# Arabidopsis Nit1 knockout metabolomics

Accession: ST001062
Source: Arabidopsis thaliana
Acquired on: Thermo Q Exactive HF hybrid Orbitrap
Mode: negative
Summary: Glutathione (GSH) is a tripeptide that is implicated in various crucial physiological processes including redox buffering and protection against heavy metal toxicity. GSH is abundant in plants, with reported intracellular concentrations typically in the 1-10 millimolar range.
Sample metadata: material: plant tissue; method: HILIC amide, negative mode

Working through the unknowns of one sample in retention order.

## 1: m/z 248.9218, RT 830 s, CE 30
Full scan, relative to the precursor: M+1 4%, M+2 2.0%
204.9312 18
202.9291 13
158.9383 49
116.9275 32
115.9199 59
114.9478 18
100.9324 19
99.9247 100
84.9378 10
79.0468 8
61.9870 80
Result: Likely inorganic or metal-containing ion. Estimated probability 0.80.

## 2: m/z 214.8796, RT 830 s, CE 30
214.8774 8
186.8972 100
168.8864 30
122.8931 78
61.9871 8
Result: Likely inorganic or metal-containing ion. Estimated probability 0.80.

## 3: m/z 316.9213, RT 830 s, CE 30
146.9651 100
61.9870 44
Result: Likely salt cluster ion: N4O12Na3-. Estimated probability 0.90.
